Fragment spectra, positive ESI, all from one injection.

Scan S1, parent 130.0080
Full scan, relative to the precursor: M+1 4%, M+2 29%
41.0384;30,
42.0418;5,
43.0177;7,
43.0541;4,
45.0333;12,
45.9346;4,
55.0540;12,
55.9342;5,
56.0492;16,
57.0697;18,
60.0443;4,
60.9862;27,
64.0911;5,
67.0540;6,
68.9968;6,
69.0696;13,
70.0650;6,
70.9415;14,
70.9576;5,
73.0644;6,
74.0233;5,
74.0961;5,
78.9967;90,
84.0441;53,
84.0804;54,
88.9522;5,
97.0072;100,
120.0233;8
Small ions: 43.0177 C2H3O+. Observed at 2.0 min. Collision energy 35.

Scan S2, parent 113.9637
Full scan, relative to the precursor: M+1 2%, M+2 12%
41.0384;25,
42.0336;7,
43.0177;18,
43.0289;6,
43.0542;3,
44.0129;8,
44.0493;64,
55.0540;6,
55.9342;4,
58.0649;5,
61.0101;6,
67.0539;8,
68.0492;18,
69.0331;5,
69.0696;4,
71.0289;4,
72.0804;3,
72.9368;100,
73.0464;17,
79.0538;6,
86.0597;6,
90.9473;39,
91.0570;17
Unknown. Observed at 2.0 min. Collision energy 35.

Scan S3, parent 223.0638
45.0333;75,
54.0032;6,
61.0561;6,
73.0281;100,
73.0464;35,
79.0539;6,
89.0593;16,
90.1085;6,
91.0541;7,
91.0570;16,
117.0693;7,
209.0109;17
Small ions: 117.0693 C9H9+, 91.0541 C7H7+, 89.0593 C4H9O2+, 79.0539 C6H7+, 73.0281 C3H5O2+, 45.0333 C2H5O+. Commonly read as 89.0593 (polyethylene glycol unit), though other structures fit. Observed at 2.0 min. Collision energy 35.

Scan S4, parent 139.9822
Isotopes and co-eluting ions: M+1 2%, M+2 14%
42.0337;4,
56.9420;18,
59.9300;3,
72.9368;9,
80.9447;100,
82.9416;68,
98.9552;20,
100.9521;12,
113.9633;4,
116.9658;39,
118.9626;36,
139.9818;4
Reads as inorganic or metal-containing ion. Confidence 0.80. Observed at 2.0 min. Collision energy 35.

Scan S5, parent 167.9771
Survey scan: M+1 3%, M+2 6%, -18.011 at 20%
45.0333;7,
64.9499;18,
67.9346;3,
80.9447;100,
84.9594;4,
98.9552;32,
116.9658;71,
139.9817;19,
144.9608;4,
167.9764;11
Reads as inorganic or metal-containing ion. Confidence 0.80. Observed at 2.0 min. Collision energy 35.

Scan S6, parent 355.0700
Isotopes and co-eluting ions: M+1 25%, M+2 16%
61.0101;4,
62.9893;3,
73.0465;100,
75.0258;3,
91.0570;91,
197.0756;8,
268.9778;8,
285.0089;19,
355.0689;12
Reads as siloxane background ion. Confidence 0.95. Observed at 2.0 min. Collision energy 35.

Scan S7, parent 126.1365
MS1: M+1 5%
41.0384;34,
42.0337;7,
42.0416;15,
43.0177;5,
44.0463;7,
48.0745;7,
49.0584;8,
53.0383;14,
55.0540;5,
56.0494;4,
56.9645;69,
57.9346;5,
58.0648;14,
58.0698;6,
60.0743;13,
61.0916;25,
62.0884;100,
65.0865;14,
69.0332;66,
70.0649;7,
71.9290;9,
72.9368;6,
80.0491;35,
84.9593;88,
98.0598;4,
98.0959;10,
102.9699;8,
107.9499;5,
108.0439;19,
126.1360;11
No confident match or formula. Observed at 2.0 min. Collision energy 35.

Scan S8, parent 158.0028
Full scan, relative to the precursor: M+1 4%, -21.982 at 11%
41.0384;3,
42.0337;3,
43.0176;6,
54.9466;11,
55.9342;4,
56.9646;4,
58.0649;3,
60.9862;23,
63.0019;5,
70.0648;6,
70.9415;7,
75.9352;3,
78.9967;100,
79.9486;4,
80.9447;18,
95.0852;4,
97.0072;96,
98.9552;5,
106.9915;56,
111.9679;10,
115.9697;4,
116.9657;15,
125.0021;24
Small ions: 43.0176 C2H3O+. Observed at 2.0 min. Collision energy 35.

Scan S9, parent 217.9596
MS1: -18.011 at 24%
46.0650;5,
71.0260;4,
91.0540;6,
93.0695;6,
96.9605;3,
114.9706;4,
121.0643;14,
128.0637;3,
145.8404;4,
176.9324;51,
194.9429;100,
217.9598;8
Reads as salt cluster ion (C4H7NO3NaK2+). Confidence 0.97. Observed at 2.0 min. Collision energy 35.

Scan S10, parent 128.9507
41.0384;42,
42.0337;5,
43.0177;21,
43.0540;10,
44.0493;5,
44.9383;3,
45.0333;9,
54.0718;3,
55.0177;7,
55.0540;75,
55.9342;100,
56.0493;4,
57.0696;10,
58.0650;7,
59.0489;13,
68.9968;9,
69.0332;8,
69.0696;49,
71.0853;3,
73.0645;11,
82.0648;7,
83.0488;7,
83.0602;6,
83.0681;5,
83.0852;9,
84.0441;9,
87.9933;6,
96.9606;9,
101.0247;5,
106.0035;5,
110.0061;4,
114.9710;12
Tentative composition C2H3Cl2O2+. This spectrum alone may not be enough to confirm it. Much of the strong signal is not assigned to this ion. Observed at 2.0 min. Collision energy 35.

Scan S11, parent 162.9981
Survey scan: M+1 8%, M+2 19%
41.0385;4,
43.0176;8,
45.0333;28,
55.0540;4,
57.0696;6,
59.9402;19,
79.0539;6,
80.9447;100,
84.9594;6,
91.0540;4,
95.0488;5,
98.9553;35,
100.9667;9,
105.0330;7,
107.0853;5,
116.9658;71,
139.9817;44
Reads as inorganic or metal-containing ion. Confidence 0.80. Observed at 2.0 min. Collision energy 35.

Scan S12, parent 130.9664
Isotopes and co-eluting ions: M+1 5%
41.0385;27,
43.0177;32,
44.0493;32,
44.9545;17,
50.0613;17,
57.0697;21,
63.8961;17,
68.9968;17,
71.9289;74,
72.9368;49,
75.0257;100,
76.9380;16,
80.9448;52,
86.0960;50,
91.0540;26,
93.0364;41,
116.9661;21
Unknown. Observed at 2.0 min. Collision energy 35.

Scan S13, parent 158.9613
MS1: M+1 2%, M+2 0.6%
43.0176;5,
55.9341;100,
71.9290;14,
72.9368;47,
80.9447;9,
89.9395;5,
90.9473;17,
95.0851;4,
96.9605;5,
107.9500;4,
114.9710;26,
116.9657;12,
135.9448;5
Reads as inorganic or metal-containing ion. Confidence 0.80. Observed at 2.0 min. Collision energy 35.

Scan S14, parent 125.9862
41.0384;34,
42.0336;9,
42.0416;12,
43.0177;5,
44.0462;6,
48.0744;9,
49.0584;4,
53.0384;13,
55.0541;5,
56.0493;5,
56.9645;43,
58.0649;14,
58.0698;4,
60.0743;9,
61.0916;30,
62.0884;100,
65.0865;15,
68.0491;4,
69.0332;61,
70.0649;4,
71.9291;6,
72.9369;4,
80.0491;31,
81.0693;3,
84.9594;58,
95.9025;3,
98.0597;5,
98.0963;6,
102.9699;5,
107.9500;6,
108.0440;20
Not annotated. The spectrum may be mixed. Observed at 2.0 min. Collision energy 35.

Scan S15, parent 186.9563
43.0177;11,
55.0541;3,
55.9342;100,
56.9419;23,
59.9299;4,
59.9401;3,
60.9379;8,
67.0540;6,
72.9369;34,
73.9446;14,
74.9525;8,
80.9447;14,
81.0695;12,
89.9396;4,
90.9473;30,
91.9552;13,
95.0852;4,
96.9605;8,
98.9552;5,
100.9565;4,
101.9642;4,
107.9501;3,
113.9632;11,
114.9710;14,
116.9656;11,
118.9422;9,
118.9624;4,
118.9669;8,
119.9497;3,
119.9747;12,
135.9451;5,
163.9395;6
Reads as inorganic or metal-containing ion. Confidence 0.80. Observed at 2.0 min. Collision energy 35.

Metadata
Source: Homo sapiens
Mass spectrometer: Thermo Orbitrap Fusion Lumos Tribrid
This injection: time: day 28 after CAR T infusion; clinical group: leukemia, long-term responder to CD19 CAR T therapy; method: reversed-phase positive; material: bone marrow serum; treatment: CD19 CAR T cell therapy; outcome: Long-term responders
Data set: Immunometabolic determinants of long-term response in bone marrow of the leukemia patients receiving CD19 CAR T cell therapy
